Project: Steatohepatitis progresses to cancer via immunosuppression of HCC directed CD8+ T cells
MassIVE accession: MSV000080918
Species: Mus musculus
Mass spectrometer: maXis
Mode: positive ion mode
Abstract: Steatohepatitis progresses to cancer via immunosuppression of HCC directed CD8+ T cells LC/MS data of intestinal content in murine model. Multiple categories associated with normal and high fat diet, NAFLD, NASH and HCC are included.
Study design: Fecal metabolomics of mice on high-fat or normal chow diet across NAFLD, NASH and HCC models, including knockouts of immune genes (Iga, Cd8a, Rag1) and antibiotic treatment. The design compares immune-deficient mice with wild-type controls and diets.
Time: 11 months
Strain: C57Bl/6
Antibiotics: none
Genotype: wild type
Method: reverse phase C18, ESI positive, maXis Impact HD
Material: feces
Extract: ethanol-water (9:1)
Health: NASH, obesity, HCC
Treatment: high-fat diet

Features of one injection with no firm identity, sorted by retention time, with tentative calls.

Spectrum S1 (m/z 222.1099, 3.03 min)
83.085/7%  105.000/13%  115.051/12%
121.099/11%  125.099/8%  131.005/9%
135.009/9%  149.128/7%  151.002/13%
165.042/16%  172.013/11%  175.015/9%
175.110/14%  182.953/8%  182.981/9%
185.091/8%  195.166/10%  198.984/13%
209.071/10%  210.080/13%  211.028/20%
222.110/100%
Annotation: Ion formula probably C10H17NNaO3+. Another ion of the same compound would help confirm this.

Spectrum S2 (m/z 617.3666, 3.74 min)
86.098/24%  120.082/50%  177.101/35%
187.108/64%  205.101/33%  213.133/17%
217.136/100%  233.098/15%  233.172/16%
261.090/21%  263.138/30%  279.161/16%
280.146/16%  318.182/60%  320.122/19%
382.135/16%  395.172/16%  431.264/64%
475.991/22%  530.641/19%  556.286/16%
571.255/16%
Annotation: Likely formula C31H48N6O7 ([M+H]+, ion C31H49N6O7+). This scan alone may not settle the call. Confidence 0.85.
Peak assignments: 177.101: C8H11N5+•; 187.108: C8H15N2O3+; 205.101: C16H13+; 233.098: C6H13N6O4+; 233.172: C8H21N6O2+; 261.090: C18H13O2+; 263.138: C14H19N2O3+; 279.161: C17H19N4+; 280.146: C19H20O2+•; 318.182: C17H24N3O3+; 320.122: C10H18N5O7+; 382.135: C15H20N5O7+; 395.172: C23H25NO5+•; 431.264: C23H35N4O4+; 556.286: C29H40N4O7+•

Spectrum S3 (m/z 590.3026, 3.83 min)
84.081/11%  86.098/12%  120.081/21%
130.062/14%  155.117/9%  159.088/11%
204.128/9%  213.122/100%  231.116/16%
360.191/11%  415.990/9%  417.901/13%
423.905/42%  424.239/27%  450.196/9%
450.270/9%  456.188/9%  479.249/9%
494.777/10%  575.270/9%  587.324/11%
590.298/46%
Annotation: By mass alone: 120.081 C8H10N+, 84.081 C5H10N+. Often a marker: 120.081 (phenylalanine immonium); isomers are possible.

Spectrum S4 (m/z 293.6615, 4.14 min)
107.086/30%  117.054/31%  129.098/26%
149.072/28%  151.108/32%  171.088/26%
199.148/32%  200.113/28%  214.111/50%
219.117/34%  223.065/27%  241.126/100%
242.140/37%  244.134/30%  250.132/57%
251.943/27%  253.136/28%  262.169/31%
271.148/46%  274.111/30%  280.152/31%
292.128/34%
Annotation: No confident match or formula.

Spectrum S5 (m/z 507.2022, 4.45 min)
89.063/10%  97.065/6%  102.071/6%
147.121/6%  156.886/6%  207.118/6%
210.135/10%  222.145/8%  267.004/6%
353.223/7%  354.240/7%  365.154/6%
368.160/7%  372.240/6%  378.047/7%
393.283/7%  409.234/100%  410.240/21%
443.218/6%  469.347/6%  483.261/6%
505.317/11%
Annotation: Ion formula probably C24H36NaO8S+. This scan alone may not settle the call. Confidence 0.66.
Peak assignments: 97.065: C6H9O+; 147.121: C8H19S+; 207.118: C11H20NaS+; 409.234: C24H34NaO4+

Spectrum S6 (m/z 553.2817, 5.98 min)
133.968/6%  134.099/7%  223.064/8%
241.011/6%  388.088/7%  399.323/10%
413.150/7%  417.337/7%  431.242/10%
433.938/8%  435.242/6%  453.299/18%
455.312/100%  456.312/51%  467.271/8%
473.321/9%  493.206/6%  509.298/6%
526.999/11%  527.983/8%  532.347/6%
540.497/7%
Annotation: Ion formula probably C27H46NaO8S+. Confidence 0.61.
Peak assignments: 223.064: C8H15O5S+; 399.323: C25H44NaO2+; 435.242: C21H39O7S+; 455.312: C27H44NaO4+; 473.321: C27H46NaO5+

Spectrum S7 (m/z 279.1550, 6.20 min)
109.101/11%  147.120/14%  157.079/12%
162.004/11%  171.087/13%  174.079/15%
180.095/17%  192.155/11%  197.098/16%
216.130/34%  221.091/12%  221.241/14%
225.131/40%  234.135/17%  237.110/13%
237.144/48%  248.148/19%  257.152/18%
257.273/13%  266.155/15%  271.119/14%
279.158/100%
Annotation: Ion formula probably C14H24NaO4+. This scan alone may not settle the call. Some main peaks are unassigned, so the spectrum may be mixed.

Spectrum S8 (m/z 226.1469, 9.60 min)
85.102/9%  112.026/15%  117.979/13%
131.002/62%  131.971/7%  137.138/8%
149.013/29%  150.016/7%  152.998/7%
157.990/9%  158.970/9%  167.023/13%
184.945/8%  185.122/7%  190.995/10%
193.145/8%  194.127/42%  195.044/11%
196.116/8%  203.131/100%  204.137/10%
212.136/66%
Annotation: No confident match or formula.

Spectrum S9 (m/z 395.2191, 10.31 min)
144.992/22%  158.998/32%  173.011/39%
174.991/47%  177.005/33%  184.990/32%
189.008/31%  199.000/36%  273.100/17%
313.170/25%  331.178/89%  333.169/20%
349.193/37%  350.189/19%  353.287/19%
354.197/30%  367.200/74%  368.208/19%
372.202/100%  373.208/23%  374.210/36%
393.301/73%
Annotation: Neutral losses: HCN to 368.208.

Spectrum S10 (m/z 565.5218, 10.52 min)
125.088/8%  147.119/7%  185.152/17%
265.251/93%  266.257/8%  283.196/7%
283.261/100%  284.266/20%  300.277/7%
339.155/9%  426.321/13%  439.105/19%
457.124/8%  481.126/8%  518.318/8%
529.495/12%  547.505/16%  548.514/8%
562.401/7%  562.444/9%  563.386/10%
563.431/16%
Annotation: Ion formula C36H69O4+; adduct and structure open. This scan alone may not settle the call. Confidence 0.95.
Peak assignments: 265.251: C18H33O+; 283.261: C18H35O2+; 529.495: C36H65O2+; 547.505: C36H67O3+

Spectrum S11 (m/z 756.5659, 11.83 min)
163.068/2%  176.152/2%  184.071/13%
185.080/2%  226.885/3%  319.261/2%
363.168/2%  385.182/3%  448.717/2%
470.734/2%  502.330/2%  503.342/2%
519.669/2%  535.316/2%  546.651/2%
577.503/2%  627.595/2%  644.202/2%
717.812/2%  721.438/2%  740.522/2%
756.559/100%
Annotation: Ion formula probably C41H79N3O7P+. This scan alone may not settle the call.

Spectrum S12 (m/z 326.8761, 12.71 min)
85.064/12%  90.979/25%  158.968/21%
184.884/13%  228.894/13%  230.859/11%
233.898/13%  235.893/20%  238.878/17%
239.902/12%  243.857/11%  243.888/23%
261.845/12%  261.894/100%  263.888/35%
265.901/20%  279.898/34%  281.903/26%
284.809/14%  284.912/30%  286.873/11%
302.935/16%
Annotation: Likely inorganic or metal-containing ion. Confidence 0.65.

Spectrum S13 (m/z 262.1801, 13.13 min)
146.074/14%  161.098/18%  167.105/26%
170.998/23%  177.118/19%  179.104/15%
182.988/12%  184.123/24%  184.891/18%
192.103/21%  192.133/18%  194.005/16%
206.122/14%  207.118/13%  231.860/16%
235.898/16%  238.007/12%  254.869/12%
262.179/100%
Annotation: Ion formula probably C16H24NO2+. This scan alone may not settle the call.

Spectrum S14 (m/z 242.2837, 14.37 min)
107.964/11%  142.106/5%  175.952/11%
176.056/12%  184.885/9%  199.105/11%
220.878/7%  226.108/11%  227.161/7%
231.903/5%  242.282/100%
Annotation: Ion formula probably C16H36N+.

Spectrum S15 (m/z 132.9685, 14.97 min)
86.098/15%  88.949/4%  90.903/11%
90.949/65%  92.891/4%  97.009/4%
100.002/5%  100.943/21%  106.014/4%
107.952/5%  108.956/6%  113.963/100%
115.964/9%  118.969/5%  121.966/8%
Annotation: Likely inorganic or metal-containing ion. Confidence 0.80.

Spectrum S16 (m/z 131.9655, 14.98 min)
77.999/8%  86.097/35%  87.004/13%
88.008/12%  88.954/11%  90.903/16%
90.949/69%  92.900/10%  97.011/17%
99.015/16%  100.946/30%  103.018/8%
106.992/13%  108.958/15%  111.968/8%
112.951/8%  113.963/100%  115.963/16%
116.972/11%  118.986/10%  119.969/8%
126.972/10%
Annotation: Likely inorganic or metal-containing ion. Confidence 0.65.

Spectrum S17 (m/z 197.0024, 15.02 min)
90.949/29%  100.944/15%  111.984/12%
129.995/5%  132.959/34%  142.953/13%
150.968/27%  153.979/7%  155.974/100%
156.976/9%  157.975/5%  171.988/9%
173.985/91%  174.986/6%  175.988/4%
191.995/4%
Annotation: Likely inorganic or metal-containing ion. Confidence 0.80.

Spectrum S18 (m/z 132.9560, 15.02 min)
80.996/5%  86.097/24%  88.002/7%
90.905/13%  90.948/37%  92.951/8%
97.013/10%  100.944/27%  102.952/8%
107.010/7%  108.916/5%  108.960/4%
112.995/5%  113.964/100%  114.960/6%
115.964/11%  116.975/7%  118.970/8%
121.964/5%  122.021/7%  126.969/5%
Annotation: Likely inorganic or metal-containing ion. Confidence 0.80.
